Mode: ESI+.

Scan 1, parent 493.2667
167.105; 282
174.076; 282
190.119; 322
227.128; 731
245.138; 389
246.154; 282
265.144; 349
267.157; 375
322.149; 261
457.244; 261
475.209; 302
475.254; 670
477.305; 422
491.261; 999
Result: Losses from the precursor: H2O to 475.254, 2 H2O to 457.244. No formula scored well. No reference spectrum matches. RT 236 s.

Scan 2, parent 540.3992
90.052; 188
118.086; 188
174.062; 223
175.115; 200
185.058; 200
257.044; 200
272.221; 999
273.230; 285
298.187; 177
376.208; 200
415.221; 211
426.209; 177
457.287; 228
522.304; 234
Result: By mass alone: 118.086 C5H12NO2+. No formula scored well. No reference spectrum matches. RT 344 s.

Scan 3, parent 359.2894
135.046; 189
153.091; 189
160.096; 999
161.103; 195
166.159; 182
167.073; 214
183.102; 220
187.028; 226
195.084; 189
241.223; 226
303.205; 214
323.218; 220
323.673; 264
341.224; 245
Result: Candidate ion formulas, none certain: C19H39N2O4+, score 0.20. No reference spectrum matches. RT 271 s.

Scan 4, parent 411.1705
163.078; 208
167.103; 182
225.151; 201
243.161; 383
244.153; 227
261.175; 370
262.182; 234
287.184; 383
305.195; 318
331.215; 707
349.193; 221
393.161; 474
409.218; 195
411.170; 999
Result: Losses from the precursor: H2O to 393.161, SO3 to 331.215. No formula scored well. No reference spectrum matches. RT 357 s.

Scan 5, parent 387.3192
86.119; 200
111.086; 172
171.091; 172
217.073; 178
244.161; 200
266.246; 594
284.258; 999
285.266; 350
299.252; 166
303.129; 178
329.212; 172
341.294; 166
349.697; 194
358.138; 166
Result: Candidate ion formulas, none certain: C21H43N2O4+, score 0.12. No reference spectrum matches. RT 286 s.

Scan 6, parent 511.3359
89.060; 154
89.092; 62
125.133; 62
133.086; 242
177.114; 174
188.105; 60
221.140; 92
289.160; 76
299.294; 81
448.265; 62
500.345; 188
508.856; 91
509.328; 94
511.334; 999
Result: By mass alone: 125.133 C9H17+, 89.060 C4H9O2+. Often a marker: 89.060 (polyethylene glycol unit); isomers are possible. No formula scored well. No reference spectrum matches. RT 445 s.

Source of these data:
Organism or sample type: Homo sapiens
MS platform: maXis
Method: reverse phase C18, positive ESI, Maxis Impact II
Time: Week 9
Clinical group: healthy
Material: skin swab, upper back
Dataset: Lululemon clothes study
Keywords: clothes, beauty
